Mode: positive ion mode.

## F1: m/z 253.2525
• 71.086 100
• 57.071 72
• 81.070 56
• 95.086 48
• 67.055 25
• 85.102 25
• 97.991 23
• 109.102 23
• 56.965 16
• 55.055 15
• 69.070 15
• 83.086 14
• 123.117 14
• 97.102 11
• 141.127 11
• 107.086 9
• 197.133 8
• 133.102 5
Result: By mass alone: 141.127 C9H17O+, 123.117 C9H15+, 109.102 C8H13+, 97.102 C7H13+, 95.086 C7H11+, 85.102 C6H13+, 83.086 C6H11+, 81.070 C6H9+, 71.086 C5H11+, 69.070 C5H9+, 67.055 C5H7+. Formula: undetermined. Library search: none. RT = 5.4 min

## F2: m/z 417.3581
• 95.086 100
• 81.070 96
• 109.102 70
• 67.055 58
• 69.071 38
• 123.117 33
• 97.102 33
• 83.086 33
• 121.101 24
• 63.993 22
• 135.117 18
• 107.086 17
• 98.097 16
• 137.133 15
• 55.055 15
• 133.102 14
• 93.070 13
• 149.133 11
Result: By mass alone: 149.133 C11H17+, 137.133 C10H17+, 135.117 C10H15+, 133.102 C10H13+, 123.117 C9H15+, 109.102 C8H13+, 107.086 C8H11+, 98.097 C6H12N+, 97.102 C7H13+, 95.086 C7H11+, 93.070 C7H9+, 83.086 C6H11+, 81.070 C6H9+. Formula: undetermined. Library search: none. RT = 5.4 min

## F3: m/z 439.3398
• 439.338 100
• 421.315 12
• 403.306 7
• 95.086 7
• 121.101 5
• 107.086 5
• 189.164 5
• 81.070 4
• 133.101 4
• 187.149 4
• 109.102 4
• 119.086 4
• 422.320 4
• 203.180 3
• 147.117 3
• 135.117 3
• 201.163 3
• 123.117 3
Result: By mass alone: 147.117 C11H15+, 135.117 C10H15+, 133.101 C10H13+, 123.117 C9H15+, 119.086 C9H11+, 109.102 C8H13+, 107.086 C8H11+, 95.086 C7H11+, 81.070 C6H9+. Formula: undetermined. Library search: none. RT = 5.4 min

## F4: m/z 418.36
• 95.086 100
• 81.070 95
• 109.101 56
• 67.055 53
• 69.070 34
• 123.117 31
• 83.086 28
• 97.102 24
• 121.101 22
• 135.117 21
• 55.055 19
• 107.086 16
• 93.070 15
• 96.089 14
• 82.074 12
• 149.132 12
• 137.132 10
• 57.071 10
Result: Ion formula probably C24H49O5+. The selected precursor is its M+1 isotope peak. Confidence 0.73. RT = 5.4 min

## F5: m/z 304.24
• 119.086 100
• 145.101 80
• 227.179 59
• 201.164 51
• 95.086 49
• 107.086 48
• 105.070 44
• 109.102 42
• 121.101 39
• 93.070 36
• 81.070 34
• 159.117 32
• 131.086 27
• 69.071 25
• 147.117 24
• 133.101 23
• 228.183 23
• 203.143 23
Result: By mass alone: 159.117 C12H15+, 147.117 C11H15+, 145.101 C11H13+, 133.101 C10H13+, 131.086 C10H11+, 119.086 C9H11+, 109.102 C8H13+, 107.086 C8H11+, 105.070 C8H9+, 95.086 C7H11+, 93.070 C7H9+, 81.070 C6H9+, 69.071 C5H9+. Formula: undetermined. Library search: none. RT = 5.4 min

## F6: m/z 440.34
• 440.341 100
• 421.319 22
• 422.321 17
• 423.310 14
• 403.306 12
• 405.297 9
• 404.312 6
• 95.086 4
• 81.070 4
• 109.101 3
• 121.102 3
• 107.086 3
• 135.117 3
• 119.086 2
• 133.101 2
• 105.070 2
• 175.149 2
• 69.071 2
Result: By mass alone: 135.117 C10H15+, 133.101 C10H13+, 119.086 C9H11+, 109.101 C8H13+, 107.086 C8H11+, 105.070 C8H9+, 95.086 C7H11+, 81.070 C6H9+. Formula: undetermined. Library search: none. RT = 5.4 min

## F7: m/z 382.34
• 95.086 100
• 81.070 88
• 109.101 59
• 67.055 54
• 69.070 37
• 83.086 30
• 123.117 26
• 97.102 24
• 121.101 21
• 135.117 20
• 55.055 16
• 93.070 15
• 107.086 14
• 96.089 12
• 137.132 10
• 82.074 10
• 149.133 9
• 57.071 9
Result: Ion formula probably C24H45O3+. The selected precursor is its M+1 isotope peak. Confidence 0.85. RT = 5.4 min

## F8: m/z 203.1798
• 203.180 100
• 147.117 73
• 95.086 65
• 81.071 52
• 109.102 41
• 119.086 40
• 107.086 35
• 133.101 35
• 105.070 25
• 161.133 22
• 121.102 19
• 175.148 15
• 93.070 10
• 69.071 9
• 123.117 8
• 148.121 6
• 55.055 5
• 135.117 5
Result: By mass alone: 161.133 C12H17+, 147.117 C11H15+, 135.117 C10H15+, 133.101 C10H13+, 123.117 C9H15+, 119.086 C9H11+, 109.102 C8H13+, 107.086 C8H11+, 105.070 C8H9+, 95.086 C7H11+, 93.070 C7H9+. Formula: undetermined. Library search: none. RT = 5.5 min

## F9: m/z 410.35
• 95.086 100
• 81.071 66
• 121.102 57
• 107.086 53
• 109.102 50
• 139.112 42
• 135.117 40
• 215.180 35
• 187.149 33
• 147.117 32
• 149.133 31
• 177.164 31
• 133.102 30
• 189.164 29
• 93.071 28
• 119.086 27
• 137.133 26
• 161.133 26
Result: The ion is C29H45O+. The selected precursor is its M+1 isotope peak. Confidence 0.98. RT = 5.5 min

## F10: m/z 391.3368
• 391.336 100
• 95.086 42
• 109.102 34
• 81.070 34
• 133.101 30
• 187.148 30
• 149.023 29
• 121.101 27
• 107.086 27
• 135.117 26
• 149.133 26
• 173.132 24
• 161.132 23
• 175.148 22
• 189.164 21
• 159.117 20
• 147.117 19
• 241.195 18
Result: By mass alone: 173.132 C13H17+, 161.132 C12H17+, 159.117 C12H15+, 149.133 C11H17+, 147.117 C11H15+, 135.117 C10H15+, 133.101 C10H13+, 109.102 C8H13+, 107.086 C8H11+, 95.086 C7H11+, 81.070 C6H9+. Formula: undetermined. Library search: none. RT = 5.5 min

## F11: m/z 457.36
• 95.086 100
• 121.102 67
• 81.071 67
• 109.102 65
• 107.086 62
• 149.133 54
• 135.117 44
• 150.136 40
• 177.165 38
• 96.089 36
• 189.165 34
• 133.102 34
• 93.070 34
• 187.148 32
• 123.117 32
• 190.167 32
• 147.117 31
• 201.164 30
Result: By mass alone: 149.133 C11H17+, 147.117 C11H15+, 135.117 C10H15+, 133.102 C10H13+, 123.117 C9H15+, 109.102 C8H13+, 107.086 C8H11+, 95.086 C7H11+, 93.070 C7H9+, 81.071 C6H9+. Formula: undetermined. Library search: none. RT = 5.5 min

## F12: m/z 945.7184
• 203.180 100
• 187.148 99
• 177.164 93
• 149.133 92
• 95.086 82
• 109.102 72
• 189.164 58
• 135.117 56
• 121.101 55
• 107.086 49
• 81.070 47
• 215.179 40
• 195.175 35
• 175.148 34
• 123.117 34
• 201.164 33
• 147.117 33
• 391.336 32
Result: By mass alone: 149.133 C11H17+, 147.117 C11H15+, 135.117 C10H15+, 123.117 C9H15+, 109.102 C8H13+, 107.086 C8H11+, 95.086 C7H11+, 81.070 C6H9+. Formula: undetermined. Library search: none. RT = 5.5 min

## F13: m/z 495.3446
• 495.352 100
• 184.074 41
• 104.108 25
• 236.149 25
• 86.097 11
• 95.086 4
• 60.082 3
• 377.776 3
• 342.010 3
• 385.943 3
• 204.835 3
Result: By mass alone: 104.108 C5H14NO+, 95.086 C7H11+. Commonly read as 104.108 (choline), though other structures fit. Formula: undetermined. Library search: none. RT = 5.5 min

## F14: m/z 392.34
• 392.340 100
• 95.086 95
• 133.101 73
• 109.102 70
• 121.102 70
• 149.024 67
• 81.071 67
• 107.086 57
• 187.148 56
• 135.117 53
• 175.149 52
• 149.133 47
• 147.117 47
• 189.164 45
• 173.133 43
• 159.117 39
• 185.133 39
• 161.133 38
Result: Ion formula probably C29H43+. The selected precursor is its M+1 isotope peak. Confidence 0.56. RT = 5.5 min

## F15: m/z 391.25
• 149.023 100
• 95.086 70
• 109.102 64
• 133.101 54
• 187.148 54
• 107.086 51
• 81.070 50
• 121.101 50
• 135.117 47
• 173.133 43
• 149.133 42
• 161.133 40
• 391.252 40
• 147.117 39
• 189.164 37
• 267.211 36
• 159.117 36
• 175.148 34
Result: By mass alone: 173.133 C13H17+, 161.133 C12H17+, 159.117 C12H15+, 149.133 C11H17+, 147.117 C11H15+, 135.117 C10H15+, 133.101 C10H13+, 109.102 C8H13+, 107.086 C8H11+, 95.086 C7H11+, 81.070 C6H9+. Formula: undetermined. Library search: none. RT = 5.5 min

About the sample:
Species: Euphorbiaceae
Mass spectrometer: Q-Exactive Plus
Preparation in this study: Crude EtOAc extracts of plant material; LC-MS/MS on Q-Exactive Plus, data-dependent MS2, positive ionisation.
Method: Q-Exactive Plus, ddMS2, positive mode
Material: plant crude extract
Extract: ethyl acetate
Setting: New Caledonia
Dataset: New Caledonian Euphorbiaceae part2
